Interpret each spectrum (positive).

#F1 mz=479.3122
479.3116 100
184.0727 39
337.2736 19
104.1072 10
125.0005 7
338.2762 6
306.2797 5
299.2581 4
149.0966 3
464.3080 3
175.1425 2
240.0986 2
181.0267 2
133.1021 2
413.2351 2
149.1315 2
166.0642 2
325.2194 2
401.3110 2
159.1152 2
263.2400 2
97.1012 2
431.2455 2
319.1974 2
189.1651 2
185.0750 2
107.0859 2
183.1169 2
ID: Small ions: 149.0966 C10H13O+, 133.1021 C10H13+, 104.1072 C5H14NO+. No formula scored well. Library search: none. tR 8.4 min.

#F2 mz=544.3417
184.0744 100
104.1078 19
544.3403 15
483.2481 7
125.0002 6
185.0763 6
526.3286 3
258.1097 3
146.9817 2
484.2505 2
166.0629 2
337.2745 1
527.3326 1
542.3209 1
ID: Fragments: 125.0002 C2H6O4P+, 104.1078 C5H14NO+. Probably LPC 20:4, C28H50NO7P, as [M+H]+. tR 8.5 min.

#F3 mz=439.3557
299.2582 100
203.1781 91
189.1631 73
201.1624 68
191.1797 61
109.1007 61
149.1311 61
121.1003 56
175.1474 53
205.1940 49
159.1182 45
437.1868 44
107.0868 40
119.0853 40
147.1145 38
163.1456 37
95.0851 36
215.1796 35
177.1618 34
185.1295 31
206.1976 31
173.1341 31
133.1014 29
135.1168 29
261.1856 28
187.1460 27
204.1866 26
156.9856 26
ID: Peaks explained: 203.1781 C15H23+, 201.1624 C15H21+, 191.1797 C14H23+, 189.1631 C14H21+, 121.1003 C9H13+, 109.1007 C8H13+. The ion is C30H47O2+. tR 8.1 min.

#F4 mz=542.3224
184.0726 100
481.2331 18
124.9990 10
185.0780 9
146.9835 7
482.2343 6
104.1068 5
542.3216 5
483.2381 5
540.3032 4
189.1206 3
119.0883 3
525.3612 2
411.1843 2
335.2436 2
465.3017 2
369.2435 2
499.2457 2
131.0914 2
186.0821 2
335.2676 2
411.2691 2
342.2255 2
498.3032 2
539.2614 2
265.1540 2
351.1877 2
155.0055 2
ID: Peaks explained: 184.0726 C5H15NO4P+, 146.9835 C4H4O4P+, 124.9990 C2H6O4P+, 104.1068 C5H14NO+. A weak lead: LPC 20:5, C28H48NO7P, [M+H]+. tR 8.1 min.

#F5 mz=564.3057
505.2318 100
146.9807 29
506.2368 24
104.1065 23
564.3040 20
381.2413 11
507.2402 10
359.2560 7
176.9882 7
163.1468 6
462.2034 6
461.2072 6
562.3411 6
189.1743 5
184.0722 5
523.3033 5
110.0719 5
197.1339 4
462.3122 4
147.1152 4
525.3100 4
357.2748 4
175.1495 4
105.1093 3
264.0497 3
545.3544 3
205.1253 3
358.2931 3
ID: Losses from the precursor: C3H9N to 505.2318. Peaks explained: 505.2318 C25H39NaO7P+, 163.1468 C12H19+, 146.9807 C2H5NaO4P+, 104.1065 C5H14NO+. A weak lead: LPC 20:5, C28H48NO7P, [M+Na]+. tR 8.1 min.

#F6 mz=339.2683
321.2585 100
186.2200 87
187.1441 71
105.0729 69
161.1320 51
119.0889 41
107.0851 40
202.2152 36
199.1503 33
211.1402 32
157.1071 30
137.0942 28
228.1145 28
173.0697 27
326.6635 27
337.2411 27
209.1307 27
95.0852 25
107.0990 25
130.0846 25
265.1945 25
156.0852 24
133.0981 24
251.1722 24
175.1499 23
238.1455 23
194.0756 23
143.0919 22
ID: Losses from the precursor: H2O to 321.2585. Peaks explained: 321.2585 C24H33+, 161.1320 C12H17+. Ion formula probably C24H35O+. Much of the strong signal is not assigned to this ion. tR 8.0 min.

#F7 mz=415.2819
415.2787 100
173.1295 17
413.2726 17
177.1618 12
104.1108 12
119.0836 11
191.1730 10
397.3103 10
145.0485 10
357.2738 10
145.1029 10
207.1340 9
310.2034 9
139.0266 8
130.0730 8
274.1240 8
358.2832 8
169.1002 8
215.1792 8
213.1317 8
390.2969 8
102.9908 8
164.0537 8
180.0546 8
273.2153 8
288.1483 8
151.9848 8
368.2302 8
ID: Peaks explained: 357.2738 C22H38NaO2+, 207.1340 C11H20NaO2+, 169.1002 C13H13+, 145.0485 C6H9O4+. Ion formula probably C24H40NaO4+. tR 8.3 min.

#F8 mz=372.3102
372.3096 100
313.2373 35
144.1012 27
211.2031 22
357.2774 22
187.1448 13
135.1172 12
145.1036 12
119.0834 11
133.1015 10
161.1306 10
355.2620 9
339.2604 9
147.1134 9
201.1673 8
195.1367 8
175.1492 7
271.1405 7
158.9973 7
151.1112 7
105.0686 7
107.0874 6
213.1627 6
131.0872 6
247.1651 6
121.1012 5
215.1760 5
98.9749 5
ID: Losses from the precursor: C3H9N to 313.2373. Fragments: 313.2373 C18H33O4+, 144.1012 C7H14NO2+, 135.1172 C10H15+, 133.1015 C10H13+. Ion formula probably C21H42NO4+. tR 8.4 min.

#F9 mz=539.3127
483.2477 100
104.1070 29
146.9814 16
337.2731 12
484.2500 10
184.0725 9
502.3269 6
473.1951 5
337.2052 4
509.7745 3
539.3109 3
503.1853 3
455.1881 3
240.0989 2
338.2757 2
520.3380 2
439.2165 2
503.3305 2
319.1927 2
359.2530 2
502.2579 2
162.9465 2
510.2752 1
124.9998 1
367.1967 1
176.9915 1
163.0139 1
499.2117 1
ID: Losses from the precursor: C4H8 to 483.2477. Small ions: 104.1070 C5H14NO+. No formula scored well. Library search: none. tR 8.5 min.

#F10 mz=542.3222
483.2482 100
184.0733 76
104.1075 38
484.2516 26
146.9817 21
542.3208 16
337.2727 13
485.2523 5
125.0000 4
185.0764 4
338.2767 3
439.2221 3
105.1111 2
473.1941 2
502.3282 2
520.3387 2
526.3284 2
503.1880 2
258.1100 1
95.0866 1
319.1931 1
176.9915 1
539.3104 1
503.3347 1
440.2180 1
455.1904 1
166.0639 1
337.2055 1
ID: Losses from the precursor: C3H9N to 483.2482. Fragment formulas: 483.2482 C23H41NaO7P+, 146.9817 C2H5NaO4P+, 104.1075 C5H14NO+. C26H50NNaO7P+; most likely C26H50NO7P as [M+Na]+. No structure assigned. Class: Glycerophospholipids. tR 8.5 min.

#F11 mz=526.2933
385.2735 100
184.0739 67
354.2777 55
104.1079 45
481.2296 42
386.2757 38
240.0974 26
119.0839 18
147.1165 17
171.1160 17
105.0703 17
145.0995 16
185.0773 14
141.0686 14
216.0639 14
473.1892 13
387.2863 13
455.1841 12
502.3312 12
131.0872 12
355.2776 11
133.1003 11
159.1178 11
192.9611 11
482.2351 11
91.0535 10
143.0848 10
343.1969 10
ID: Losses from the precursor: C2H8NO4P to 385.2735. Assigned ions: 184.0739 C5H15NO4P+, 171.1160 C13H15+, 147.1165 C11H15+, 141.0686 C11H9+, 105.0703 C8H9+, 104.1079 C5H14NO+. Ion formula probably C27H45NO7P+. Class: Glycerophospholipids. tR 8.5 min.

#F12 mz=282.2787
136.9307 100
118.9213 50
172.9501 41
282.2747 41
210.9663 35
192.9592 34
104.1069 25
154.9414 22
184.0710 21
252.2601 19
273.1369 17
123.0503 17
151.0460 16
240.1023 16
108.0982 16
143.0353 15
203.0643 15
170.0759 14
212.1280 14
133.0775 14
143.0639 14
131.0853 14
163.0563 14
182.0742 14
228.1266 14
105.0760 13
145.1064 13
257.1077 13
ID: Ion formula probably C18H36NO+. Much of the strong signal is not assigned to this ion. tR 8.2 min.

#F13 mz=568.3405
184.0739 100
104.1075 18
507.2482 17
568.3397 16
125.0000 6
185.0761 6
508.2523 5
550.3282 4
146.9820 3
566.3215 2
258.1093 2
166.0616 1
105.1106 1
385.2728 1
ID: Probably LPC 22:6, C30H50NO7P, as [M+H]+. tR 8.5 min.

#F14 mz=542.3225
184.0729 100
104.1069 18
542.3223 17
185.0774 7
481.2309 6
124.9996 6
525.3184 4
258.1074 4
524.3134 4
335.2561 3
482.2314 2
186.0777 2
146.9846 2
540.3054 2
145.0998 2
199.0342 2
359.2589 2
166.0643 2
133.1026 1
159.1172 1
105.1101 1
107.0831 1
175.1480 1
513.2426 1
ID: Fragment formulas: 524.3134 C28H47NO6P+, 184.0729 C5H15NO4P+, 124.9996 C2H6O4P+, 104.1069 C5H14NO+. Probably LPC 20:5, C28H48NO7P, as [M+H]+. tR 8.1 min.

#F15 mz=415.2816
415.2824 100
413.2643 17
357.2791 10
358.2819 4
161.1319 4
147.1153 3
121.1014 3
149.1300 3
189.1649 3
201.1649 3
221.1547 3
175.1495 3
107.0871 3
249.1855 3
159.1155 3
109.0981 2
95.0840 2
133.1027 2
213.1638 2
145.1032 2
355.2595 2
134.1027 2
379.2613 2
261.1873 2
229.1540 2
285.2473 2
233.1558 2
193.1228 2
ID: Losses from the precursor: 2 H2O to 379.2613, C2H4O2 to 355.2595. Assigned ions: 357.2791 C24H37O2+, 161.1319 C12H17+, 121.1014 C9H13+. The ion is C24H40NaO4+. Class: Steroids and steroid derivatives. tR 8.0 min.

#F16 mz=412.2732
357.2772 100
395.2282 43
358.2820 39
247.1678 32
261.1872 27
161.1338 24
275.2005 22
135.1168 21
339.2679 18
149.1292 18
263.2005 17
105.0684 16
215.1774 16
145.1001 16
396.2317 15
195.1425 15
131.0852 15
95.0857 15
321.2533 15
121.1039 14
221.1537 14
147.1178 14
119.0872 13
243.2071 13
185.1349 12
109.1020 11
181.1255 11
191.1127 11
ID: Small ions: 147.1178 C11H15+, 135.1168 C10H15+, 131.0852 C10H11+, 109.1020 C8H13+, 95.0857 C7H11+. No formula scored well. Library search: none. tR 8.0 min.

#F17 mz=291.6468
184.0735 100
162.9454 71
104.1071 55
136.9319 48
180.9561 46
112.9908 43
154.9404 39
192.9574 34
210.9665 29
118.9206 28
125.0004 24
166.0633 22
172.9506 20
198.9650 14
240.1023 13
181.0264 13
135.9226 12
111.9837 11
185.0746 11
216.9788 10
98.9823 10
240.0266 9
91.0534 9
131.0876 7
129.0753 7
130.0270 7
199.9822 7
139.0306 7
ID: No formula scored well. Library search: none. tR 8.5 min.

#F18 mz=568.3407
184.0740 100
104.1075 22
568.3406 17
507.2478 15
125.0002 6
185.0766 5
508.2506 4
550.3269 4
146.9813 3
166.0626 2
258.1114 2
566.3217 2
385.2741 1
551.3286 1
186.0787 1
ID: Fragments: 184.0740 C5H15NO4P+, 125.0002 C2H6O4P+, 104.1075 C5H14NO+. Probably LPC 22:6, C30H50NO7P, as [M+H]+. tR 8.5 min.

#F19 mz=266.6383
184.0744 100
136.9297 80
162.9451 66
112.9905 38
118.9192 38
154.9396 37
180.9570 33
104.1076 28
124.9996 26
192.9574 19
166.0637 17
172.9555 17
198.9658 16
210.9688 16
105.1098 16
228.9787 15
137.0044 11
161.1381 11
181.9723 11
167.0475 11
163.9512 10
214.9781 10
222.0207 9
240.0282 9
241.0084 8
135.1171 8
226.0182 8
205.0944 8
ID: No formula scored well. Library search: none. tR 8.2 min.

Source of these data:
Organism: Mus musculus
MS platform: maXis
Preparation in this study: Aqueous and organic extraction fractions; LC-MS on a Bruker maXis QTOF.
Extract: aqueous
Project: Mouse dataset
